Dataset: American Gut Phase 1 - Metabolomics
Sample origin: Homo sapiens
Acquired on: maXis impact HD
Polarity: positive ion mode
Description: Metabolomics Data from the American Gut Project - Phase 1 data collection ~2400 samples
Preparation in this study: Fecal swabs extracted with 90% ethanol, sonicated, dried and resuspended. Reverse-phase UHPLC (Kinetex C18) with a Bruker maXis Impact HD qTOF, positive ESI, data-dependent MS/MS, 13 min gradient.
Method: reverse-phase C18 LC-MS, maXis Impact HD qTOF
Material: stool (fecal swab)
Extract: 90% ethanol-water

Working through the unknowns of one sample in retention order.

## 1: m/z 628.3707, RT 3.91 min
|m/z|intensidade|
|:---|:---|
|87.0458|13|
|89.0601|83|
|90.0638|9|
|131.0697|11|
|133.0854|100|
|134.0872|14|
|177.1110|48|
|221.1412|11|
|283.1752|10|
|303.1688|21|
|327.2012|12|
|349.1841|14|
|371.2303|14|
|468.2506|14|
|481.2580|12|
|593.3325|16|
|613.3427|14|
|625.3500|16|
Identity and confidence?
Likely formula C32H53NO11 ([M+H]+, ion C32H54NO11+). Likely class: Steroids and steroid derivatives. A better scan would help confirm this. Estimated probability 0.86.
Candidates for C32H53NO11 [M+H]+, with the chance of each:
0.07 CC(CCC(=O)NCC(=O)O)C1CCC2C3C(O)CC4CC(OC5OC(CO)C(O)C(O)C5O)CCC4(C)C3CC(O)C12C (in silico)
0.03 CC(CCC(=O)NCC(=O)O)C1CCC2C3C(O)CC4CC(O)CCC4(C)C3CC(OC3OC(CO)C(O)C(O)C3O)C12C (in silico)
0.90 other
Assigned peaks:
89.0601 C4H9O2+
131.0697 C6H11O3+
177.1110 C8H17O4+
221.1412 C13H19NO2+•
283.1752 C12H27O7+
327.2012 C14H31O8+
349.1841 C16H29O8+
371.2303 C19H33NO6+•
481.2580 C29H37O6+
593.3325 C32H49O10+ (H2O + NH3 lost)
613.3427 C31H51NO11+•

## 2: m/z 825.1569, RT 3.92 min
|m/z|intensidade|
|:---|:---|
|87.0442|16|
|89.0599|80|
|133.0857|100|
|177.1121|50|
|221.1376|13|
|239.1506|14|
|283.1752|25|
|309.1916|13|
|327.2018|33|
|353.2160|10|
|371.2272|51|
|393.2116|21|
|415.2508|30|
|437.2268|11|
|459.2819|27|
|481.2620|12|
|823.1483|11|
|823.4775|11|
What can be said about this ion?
Fragments with one fitting formula: 89.0599 C4H9O2+, 87.0442 C4H7O2+.

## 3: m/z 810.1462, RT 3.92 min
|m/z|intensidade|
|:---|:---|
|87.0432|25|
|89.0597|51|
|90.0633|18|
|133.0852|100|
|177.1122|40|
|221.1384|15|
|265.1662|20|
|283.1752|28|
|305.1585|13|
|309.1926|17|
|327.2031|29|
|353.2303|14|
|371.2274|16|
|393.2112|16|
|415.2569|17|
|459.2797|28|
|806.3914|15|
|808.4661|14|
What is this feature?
Fragments with one fitting formula: 89.0597 C4H9O2+, 87.0432 C4H7O2+.

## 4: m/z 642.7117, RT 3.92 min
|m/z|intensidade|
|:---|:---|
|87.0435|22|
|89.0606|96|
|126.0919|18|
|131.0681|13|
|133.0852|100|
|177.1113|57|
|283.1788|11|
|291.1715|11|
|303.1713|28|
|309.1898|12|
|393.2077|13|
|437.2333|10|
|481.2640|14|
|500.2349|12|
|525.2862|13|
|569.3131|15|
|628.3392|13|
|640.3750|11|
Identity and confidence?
Fragments with one fitting formula: 126.0919 C7H12NO+, 87.0435 C4H7O2+.

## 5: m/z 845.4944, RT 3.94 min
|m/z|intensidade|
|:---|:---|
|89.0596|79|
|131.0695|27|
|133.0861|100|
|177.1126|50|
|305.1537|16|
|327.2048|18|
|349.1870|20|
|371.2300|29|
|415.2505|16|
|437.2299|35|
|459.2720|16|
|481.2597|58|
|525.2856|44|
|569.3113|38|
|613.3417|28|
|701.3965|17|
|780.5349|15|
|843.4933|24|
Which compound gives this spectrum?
Fragments with one fitting formula: 89.0596 C4H9O2+.

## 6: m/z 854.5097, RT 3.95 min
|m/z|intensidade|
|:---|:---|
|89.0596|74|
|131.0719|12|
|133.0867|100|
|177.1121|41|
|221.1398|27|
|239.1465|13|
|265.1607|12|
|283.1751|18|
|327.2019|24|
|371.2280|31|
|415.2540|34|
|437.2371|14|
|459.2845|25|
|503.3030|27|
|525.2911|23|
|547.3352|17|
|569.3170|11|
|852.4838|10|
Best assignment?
Fragments with one fitting formula: 89.0596 C4H9O2+.

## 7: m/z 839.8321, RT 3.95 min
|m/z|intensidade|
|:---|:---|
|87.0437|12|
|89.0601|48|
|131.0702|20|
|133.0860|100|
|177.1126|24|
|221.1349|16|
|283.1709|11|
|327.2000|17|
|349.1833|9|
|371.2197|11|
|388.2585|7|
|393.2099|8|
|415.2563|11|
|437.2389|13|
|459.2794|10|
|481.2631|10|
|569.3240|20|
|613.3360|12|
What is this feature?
Fragments with one fitting formula: 131.0702 C6H11O3+, 89.0601 C4H9O2+, 87.0437 C4H7O2+.

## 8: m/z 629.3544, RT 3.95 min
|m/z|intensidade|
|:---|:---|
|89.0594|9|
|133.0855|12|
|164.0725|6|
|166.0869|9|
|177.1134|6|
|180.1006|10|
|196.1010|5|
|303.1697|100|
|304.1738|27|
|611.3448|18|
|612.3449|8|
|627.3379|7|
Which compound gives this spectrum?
Candidate ion formulas, none certain: C33H49N4O8+ (81% of fragment height). Mass differences fit H2O to 611.3448. Fragments with one fitting formula: 166.0869 C9H12NO2+, 89.0594 C4H9O2+.

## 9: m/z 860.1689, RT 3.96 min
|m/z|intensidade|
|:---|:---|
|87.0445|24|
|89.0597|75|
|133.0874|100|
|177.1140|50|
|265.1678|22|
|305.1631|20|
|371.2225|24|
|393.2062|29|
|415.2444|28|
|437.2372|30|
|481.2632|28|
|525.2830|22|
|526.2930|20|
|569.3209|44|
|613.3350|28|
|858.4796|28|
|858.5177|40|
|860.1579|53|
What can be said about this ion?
Fragments with one fitting formula: 89.0597 C4H9O2+, 87.0445 C4H7O2+.

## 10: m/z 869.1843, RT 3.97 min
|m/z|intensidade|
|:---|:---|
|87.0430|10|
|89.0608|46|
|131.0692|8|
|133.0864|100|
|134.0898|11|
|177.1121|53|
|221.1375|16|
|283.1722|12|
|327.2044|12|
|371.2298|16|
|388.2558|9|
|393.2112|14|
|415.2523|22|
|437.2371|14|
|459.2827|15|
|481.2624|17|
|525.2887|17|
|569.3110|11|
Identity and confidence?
Fragments with one fitting formula: 87.0430 C4H7O2+.

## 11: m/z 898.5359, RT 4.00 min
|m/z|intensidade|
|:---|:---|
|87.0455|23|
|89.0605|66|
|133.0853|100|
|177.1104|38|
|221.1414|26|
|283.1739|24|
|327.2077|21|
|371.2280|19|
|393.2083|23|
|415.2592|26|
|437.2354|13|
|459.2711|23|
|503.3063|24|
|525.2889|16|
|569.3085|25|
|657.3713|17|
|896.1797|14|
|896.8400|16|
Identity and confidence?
Not annotated.

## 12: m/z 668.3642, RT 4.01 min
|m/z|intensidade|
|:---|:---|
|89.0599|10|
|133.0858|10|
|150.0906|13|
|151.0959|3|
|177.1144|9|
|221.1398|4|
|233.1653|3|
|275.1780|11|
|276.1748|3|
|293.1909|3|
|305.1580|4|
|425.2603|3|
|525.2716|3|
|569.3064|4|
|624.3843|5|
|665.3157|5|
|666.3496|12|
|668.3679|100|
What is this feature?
Candidate ion formulas, none certain: C34H54NO12+ (83% of fragment height). Fragments with one fitting formula: 89.0599 C4H9O2+.

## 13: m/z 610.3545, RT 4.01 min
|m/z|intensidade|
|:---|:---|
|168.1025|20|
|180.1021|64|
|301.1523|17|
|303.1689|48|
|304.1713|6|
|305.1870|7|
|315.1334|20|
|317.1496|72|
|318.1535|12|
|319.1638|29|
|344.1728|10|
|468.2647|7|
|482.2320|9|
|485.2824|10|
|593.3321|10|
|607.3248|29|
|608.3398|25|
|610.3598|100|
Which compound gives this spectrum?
Likely formula C33H44N4O6 ([M+NH4]+, ion C33H48N5O6+). Likely class: Tetrapyrroles and derivatives. Estimated probability 0.86.
Candidates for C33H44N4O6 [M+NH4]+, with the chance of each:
0.40 Urobilinogen, CCC1=C(C)C(Cc2[nH]c(Cc3[nH]c(CC4NC(=O)C(C)=C4CC)c(C)c3CCC(=O)O)c(CCC(=O)O)c2C)NC1=O
0.03 CCC1=C(C)C(Cc2[nH]c(Cc3[nH]c(CC4NC(=O)C(CC)=C4C)c(C)c3CCC(=O)O)c(CCC(=O)O)c2C)NC1=O
0.57 other
Assigned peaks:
168.1025 C9H14NO2+
180.1021 C10H14NO2+
303.1689 C17H23N2O3+
305.1870 C17H25N2O3+
315.1334 C17H19N2O4+
317.1496 C17H21N2O4+
319.1638 C17H23N2O4+
468.2647 C30H34N3O2+
593.3321 C33H45N4O6+ (NH3 lost)
610.3598 C33H48N5O6+ (precursor)

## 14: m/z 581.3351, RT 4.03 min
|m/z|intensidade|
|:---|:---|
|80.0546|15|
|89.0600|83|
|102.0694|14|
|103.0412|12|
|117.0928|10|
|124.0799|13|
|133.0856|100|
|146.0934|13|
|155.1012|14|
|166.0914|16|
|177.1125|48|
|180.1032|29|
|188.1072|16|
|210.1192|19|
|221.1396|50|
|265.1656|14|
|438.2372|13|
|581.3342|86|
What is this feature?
Fragments with one fitting formula: 89.0600 C4H9O2+.

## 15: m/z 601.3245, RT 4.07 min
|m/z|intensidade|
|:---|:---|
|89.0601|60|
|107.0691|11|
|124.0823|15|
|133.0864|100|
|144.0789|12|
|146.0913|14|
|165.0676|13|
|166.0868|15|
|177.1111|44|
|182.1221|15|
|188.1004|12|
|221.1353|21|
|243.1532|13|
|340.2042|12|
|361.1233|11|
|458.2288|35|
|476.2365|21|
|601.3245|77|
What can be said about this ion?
Fragments with one fitting formula: 166.0868 C9H12NO2+, 146.0913 C5H12N3O2+, 107.0691 C4H11O3+, 89.0601 C4H9O2+.

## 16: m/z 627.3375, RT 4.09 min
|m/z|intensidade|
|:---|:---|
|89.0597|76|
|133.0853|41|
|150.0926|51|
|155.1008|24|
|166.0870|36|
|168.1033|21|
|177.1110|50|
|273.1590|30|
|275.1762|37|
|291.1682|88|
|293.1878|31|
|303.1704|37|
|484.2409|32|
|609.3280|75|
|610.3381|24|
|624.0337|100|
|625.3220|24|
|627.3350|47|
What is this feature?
Ion formula probably C33H47N4O8+. Estimated probability 0.59.
Assigned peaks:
166.0870 C9H12NO2+
273.1590 C16H21N2O2+
275.1762 C16H23N2O2+
291.1682 C16H23N2O3+
303.1704 C17H23N2O3+
484.2409 C26H34N3O6+
609.3280 C33H45N4O7+ (H2O lost)
610.3381 C33H46N4O7+•
627.3350 C33H47N4O8+ (precursor)

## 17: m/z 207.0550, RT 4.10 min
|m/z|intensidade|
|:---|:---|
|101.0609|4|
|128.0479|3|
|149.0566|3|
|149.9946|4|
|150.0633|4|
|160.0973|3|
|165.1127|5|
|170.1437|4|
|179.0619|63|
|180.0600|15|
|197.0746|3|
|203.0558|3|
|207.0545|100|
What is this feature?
Composition C13H7N2O+; not identified further. A better scan would help confirm this.

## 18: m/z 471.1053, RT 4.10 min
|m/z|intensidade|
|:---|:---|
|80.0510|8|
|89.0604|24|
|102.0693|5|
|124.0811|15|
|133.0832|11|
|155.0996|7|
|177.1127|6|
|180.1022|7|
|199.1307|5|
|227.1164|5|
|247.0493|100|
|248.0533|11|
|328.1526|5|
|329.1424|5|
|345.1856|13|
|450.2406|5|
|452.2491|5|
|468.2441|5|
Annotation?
[2M+Na]+ of C13H8N2O2, probably phenazine-1-carboxylic acid, O=C(O)c1cccc2nc3ccccc3nc12. Likely class: Diazanaphthalenes. Another ion of the same compound would help confirm this. Estimated probability 0.89.

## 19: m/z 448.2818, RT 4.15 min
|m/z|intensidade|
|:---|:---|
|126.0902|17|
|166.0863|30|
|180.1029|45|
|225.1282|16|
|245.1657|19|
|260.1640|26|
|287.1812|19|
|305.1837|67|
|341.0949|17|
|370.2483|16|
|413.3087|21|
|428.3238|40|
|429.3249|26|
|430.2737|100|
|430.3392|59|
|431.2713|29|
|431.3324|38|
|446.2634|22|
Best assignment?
Ion formula probably C24H38N3O5+. A better scan would help confirm this.

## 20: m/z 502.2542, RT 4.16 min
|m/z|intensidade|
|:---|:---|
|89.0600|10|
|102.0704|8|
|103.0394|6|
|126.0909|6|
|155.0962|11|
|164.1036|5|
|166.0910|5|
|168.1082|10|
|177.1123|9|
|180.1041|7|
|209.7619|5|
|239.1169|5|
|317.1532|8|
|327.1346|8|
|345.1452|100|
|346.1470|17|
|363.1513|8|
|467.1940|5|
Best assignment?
Ion formula probably C26H36N3O7+. The call may need more than this one scan. Estimated probability 0.57.
Assigned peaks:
103.0394 C4H7O3+
126.0909 C7H12NO+
164.1036 C5H14N3O3+
239.1169 C15H15N2O+
327.1346 C18H19N2O4+
345.1452 C18H21N2O5+

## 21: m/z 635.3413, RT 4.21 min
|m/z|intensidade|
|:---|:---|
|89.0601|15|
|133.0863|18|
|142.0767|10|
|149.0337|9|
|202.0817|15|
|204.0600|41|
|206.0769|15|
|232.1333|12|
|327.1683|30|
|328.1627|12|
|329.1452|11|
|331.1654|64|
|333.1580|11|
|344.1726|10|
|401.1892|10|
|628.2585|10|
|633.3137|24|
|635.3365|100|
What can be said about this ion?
Ion formula probably C33H48N4NaO7+. Another ion of the same compound would help confirm this. Estimated probability 0.68.
Assigned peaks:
142.0767 C11H10+•
149.0337 C7H5N2O2+
202.0817 C7H12N3O4+
206.0769 C6H12N3O5+
232.1333 C14H18NO2+
328.1627 C16H23N3NaO3+
344.1726 C20H23N3NaO+
401.1892 C19H28N3NaO5+•
635.3365 C33H48N4NaO7+ (precursor)

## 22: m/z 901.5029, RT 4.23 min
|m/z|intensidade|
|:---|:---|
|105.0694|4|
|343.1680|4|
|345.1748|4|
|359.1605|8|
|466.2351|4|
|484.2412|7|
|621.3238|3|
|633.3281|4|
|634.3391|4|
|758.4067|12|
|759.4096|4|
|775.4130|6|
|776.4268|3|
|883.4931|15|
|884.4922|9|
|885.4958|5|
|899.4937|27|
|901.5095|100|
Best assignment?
Mass differences fit H2O to 883.4931. Fragments with one fitting formula: 105.0694 C8H9+.

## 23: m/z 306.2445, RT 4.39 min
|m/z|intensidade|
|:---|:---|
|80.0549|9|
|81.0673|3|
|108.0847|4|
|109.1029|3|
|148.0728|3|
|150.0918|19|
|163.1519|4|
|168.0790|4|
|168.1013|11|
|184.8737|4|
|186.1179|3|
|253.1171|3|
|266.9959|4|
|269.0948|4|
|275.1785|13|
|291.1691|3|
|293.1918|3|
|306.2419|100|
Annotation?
Composition C19H32NO2+; not identified further. A better scan would help confirm this.

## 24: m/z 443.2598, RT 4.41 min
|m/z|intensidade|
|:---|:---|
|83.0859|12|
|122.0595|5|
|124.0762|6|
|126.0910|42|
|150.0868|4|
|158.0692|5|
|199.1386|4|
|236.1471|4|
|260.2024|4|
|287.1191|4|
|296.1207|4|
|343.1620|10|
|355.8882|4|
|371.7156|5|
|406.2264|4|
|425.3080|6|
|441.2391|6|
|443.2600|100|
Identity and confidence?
Fragments with one fitting formula: 124.0762 C7H10NO+, 83.0859 C6H11+.

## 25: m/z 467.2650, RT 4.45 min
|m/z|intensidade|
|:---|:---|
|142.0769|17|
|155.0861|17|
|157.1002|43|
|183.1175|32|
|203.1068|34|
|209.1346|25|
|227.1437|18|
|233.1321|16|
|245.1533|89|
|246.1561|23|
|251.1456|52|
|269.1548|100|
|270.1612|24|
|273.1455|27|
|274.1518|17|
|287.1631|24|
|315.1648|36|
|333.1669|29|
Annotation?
Likely formula C25H38O8 ([M+H]+, ion C25H39O8+).
